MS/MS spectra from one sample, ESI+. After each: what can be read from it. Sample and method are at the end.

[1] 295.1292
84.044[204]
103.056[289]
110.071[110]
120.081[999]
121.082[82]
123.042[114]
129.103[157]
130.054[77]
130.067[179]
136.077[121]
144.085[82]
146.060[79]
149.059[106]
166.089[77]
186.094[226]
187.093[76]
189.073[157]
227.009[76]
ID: [M+H]+ of C14H18N2O5; best candidate, uncertain: Glutamylphenylalanine, NC(CCC(=O)NC(Cc1ccccc1)C(=O)O)C(=O)O. Estimated probability 0.61. It comes off at 119 s.
Peak formulas, by exact mass: 84.044 = C4H6NO+; 103.056 = C8H7+; 120.081 = C8H10N+; 123.042 = C2H7N2O4+; 129.103 = C6H13N2O+; 130.067 = C9H8N+; 136.077 = C8H10NO+; 146.060 = C9H8NO+; 149.059 = C9H9O2+
Candidates for C14H18N2O5 [M+H]+, with the chance of each: Glutamylphenylalanine, NC(CCC(=O)NC(Cc1ccccc1)C(=O)O)C(=O)O 0.61; none of these 0.39

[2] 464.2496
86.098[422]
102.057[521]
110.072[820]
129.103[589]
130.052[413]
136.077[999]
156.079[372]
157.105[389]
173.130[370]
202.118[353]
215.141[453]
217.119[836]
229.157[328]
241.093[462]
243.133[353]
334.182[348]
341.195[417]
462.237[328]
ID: Fragments with one fitting formula: 86.098 C5H12N+. Often a marker: 86.098 (leucine or isoleucine immonium); isomers are possible. No formula scored well. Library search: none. It comes off at 144 s.

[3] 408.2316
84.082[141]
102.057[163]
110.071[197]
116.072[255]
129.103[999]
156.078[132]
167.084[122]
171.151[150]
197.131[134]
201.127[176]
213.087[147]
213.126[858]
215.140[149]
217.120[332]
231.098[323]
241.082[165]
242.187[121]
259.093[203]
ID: Fragments with one fitting formula: 171.151 C9H19N2O+, 116.072 C5H10NO2+, 102.057 C4H8NO2+, 84.082 C5H10N+. No formula scored well. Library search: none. It comes off at 154 s.

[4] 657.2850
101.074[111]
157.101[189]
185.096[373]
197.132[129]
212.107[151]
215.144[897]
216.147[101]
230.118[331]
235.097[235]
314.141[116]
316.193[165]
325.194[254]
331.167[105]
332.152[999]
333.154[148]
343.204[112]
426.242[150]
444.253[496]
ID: Likely formula C29H42N6O10 ([M+Na]+, ion C29H42N6NaO10+). This ion alone may not settle the call. Estimated probability 0.80. It comes off at 165 s.
Peak formulas, by exact mass: 185.096 = C13H13O+; 215.144 = C15H19O+; 230.118 = C14H16NO2+

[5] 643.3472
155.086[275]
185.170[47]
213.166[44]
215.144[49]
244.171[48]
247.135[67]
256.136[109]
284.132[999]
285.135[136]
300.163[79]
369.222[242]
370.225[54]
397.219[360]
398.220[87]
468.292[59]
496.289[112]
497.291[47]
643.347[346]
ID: Formula candidates: C31H51N2O12+, score 0.34; C37H47N4O6+, score 0.10. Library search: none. It comes off at 167 s.

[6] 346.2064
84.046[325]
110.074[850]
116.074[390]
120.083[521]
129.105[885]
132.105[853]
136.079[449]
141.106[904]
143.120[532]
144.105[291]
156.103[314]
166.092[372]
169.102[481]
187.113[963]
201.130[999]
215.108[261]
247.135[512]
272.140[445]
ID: No formula scored well. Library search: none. It comes off at 169 s.

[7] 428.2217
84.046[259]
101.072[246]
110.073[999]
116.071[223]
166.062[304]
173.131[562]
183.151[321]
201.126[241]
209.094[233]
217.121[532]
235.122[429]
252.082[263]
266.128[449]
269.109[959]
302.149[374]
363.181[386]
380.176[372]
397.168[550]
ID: Fragments with one fitting formula: 116.071 C5H10NO2+, 101.072 C4H9N2O+. No formula scored well. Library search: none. It comes off at 183 s.

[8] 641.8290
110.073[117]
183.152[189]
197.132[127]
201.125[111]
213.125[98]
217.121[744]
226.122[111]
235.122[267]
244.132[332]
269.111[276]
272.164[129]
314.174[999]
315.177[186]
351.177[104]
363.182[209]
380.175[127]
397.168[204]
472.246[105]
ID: No formula scored well. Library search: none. It comes off at 183 s.

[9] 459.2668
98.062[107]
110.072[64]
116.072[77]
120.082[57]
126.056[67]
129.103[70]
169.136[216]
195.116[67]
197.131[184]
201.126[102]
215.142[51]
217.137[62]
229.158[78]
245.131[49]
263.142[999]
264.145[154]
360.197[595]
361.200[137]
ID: Fragments with one fitting formula: 116.072 C5H10NO2+, 98.062 C5H8NO+. No formula scored well. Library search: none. It comes off at 206 s.

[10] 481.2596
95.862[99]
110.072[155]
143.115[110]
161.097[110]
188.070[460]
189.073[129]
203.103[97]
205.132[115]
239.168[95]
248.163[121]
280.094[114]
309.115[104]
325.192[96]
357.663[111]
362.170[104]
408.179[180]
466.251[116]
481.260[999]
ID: No formula scored well. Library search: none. It comes off at 295 s.

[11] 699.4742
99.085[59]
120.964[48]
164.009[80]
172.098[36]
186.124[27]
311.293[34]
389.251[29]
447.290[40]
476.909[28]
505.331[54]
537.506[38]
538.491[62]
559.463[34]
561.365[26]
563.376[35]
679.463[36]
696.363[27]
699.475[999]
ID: Mass differences fit HF to 679.463. No formula scored well. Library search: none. It comes off at 542 s.

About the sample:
Source given for the study: environmental samples
Mass spectrometer: maXis
Preparation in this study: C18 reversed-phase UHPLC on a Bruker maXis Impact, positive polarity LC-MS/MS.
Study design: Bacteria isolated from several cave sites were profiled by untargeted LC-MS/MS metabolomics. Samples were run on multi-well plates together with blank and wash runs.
Setting: cave
Material: bacterial isolate
Title: Cave Bacteria Metabolic Profiling
Tags: Cave Bacteria
